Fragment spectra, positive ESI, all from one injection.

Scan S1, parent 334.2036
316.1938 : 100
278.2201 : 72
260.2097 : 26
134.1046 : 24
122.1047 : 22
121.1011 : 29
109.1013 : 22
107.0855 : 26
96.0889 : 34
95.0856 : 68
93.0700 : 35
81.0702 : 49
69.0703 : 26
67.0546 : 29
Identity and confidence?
Precursor loses H2O to 316.1938. Small ions: 109.1013 C8H13+, 107.0855 C8H11+, 95.0856 C7H11+, 93.0700 C7H9+, 81.0702 C6H9+, 69.0703 C5H9+, 67.0546 C5H7+. No formula scored well. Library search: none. tR 639 s.

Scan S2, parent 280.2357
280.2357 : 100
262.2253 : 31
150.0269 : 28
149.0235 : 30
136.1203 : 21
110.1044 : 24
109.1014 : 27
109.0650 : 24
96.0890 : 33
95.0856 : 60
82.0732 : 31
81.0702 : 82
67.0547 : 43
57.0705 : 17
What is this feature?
The ion is C18H31O2+. Likely class: Fatty Acyls. What was isolated is the M+1 isotope of that ion. Estimated probability 0.98. tR 680 s.

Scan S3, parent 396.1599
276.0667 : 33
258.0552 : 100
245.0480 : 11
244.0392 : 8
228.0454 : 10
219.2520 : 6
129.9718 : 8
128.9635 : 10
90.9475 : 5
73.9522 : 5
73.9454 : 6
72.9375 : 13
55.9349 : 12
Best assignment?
Candidate ion formulas, none certain: C26H22NO3+ (53% of fragment height). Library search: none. tR 599 s.

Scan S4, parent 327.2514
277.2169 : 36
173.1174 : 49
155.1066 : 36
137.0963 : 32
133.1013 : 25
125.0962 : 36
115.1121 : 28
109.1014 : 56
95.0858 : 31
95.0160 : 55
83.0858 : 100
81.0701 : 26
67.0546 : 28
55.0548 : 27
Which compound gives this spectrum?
Tentative composition C19H35O4+. Estimated probability 0.80. tR 663 s.
Peak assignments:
m/z 55.0548 C4H7+
m/z 67.0546 C5H7+
m/z 81.0701 C6H9+
m/z 83.0858 C6H11+
m/z 95.0858 C7H11+
m/z 109.1014 C8H13+
m/z 115.1121 C7H15O+
m/z 125.0962 C8H13O+
m/z 133.1013 C10H13+ loss of C9H22O4
m/z 137.0963 C9H13O+ loss of C10H22O3
m/z 155.1066 C9H15O2+ loss of C10H20O2
m/z 173.1174 C9H17O3+ loss of C10H18O
m/z 277.2169 C18H29O2+ loss of CH6O2

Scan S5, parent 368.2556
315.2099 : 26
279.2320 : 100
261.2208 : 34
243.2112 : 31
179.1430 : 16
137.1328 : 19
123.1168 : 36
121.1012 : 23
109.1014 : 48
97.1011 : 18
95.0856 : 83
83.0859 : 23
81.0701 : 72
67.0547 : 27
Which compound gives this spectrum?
Candidate ion formulas, none certain: C19H34N3O4+ (92% of fragment height). Top candidate: [M+H]+ of C19H33N3O4. If C19H34N3O4+: main product ions: 279.2320 C18H31O2+, 261.2208 C18H29O+, 243.2112 C18H27+, 179.1430 C12H19O+, 137.1328 C10H17+, 123.1168 C9H15+, 109.1014 C8H13+, 97.1011 C7H13+, 95.0856 C7H11+, 83.0859 C6H11+, 81.0701 C6H9+, 67.0547 C5H7+. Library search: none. tR 601 s.

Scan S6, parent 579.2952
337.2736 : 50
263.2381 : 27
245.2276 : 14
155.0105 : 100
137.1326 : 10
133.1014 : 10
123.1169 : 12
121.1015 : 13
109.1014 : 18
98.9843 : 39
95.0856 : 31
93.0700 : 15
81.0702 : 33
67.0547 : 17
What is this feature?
Tentative composition C27H48O11P+. Likely class: Glycerophospholipids. Estimated probability 0.81. tR 843 s.
Peak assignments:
m/z 67.0547 C5H7+
m/z 81.0702 C6H9+
m/z 93.0700 C7H9+
m/z 95.0856 C7H11+
m/z 98.9843 H4O4P+
m/z 109.1014 C8H13+
m/z 123.1169 C9H15+
m/z 133.1014 C10H13+
m/z 137.1326 C10H17+
m/z 155.0105 C3H8O5P+
m/z 245.2276 C18H29+
m/z 263.2381 C18H31O+
m/z 337.2736 C21H37O3+

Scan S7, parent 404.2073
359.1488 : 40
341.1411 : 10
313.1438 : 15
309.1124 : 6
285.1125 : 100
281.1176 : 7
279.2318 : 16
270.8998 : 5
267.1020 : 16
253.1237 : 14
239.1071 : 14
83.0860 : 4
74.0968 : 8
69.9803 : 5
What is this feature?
Tentative composition C22H30NO6+. Estimated probability 0.89. tR 633 s.
Possible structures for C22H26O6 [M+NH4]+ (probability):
COC(=O)CCc1ccc(OC)c(-c2cc(CCC(=O)OC)ccc2OC)c1: 7%
CCOC(=O)C1(C(C)=O)Cc2cc3c(cc2C1)CC(C(C)=O)(C(=O)OCC)C3: 5%
something else: 88%
Peak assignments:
m/z 83.0860 C6H11+
m/z 239.1071 C16H15O2+ loss of C6H15NO4
m/z 285.1125 C17H17O4+ loss of C5H13NO2
m/z 309.1124 C19H17O4+ loss of C3H13NO2
m/z 313.1438 C19H21O4+ loss of C3H9NO2
m/z 359.1488 C20H23O6+ loss of C2H7N

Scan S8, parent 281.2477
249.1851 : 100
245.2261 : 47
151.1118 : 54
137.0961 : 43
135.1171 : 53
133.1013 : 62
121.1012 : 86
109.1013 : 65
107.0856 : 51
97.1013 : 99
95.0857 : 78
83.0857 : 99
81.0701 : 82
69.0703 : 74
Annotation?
The ion is C18H33O2+. Likely class: Fatty Acyls. Estimated probability 1.00. tR 585 s.
Peak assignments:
m/z 69.0703 C5H9+
m/z 81.0701 C6H9+
m/z 83.0857 C6H11+ loss of C12H22O2
m/z 95.0857 C7H11+ loss of C11H22O2
m/z 97.1013 C7H13+ loss of C11H20O2
m/z 107.0856 C8H11+ loss of C10H22O2
m/z 109.1013 C8H13+ loss of C10H20O2
m/z 133.1013 C10H13+ loss of C8H20O2
m/z 135.1171 C10H15+ loss of C8H18O2
m/z 137.0961 C9H13O+ loss of C9H20O
m/z 151.1118 C10H15O+ loss of C8H18O
m/z 245.2261 C18H29+ loss of 2 H2O

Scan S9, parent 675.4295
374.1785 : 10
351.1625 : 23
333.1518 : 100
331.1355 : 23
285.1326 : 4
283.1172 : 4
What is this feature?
No formula scored well. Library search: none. tR 697 s.

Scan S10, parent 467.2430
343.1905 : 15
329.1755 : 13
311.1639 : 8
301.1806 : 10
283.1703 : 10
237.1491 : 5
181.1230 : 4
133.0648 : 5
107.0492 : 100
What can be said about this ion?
Candidate ion formulas, none certain: C28H35O6+ (97% of fragment height); C20H39N2O8S+ (100% of fragment height). If C28H35O6+: main product ions: 343.1905 C21H27O4+, 329.1755 C20H25O4+, 311.1639 C20H23O3+, 301.1806 C19H25O3+, 283.1703 C19H23O2+, 237.1491 C14H21O3+, 181.1230 C11H17O2+, 133.0648 C9H9O+, 107.0492 C7H7O+. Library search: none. tR 600 s.

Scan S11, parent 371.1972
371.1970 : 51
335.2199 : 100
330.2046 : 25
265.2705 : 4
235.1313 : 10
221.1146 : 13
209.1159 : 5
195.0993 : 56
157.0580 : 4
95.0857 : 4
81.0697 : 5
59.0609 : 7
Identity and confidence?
Tentative composition C18H33ClNaO4+. A better scan would help confirm this. Estimated probability 0.56. tR 630 s.
Peak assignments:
m/z 81.0697 C6H9+
m/z 95.0857 C7H11+
m/z 195.0993 C9H16NaO3+ loss of C9H17ClO
m/z 209.1159 C10H18NaO3+ loss of C8H15ClO
m/z 221.1146 C11H18NaO3+ loss of C7H15ClO
m/z 235.1313 C12H20NaO3+ loss of C6H13ClO
m/z 335.2199 C18H32NaO4+ loss of HCl
m/z 371.1970 C18H33ClNaO4+ precursor

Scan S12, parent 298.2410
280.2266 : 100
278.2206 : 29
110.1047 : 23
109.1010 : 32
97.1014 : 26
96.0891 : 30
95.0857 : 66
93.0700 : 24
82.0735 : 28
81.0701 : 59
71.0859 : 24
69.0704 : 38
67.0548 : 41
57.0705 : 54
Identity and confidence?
Small ions: 97.1014 C7H13+, 95.0857 C7H11+, 93.0700 C7H9+, 81.0701 C6H9+, 71.0859 C5H11+, 69.0704 C5H9+, 67.0548 C5H7+, 57.0705 C4H9+. No formula scored well. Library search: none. tR 675 s.

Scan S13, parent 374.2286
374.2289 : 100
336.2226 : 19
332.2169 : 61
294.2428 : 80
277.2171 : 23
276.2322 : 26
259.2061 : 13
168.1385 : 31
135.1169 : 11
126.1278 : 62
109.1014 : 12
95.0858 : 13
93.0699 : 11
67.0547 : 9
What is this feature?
Precursor loses C2H2O to 332.2169. Small ions: 168.1385 C10H18NO+, 135.1169 C10H15+, 126.1278 C8H16N+, 109.1014 C8H13+, 95.0858 C7H11+, 93.0699 C7H9+, 67.0547 C5H7+. No formula scored well. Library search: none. tR 640 s.

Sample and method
Acquired on: Q Exactive
Material: Pickles
Method: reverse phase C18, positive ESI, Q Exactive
Extract: methanol-water 1:1
Project: Burger ingredients common human diet
Accession: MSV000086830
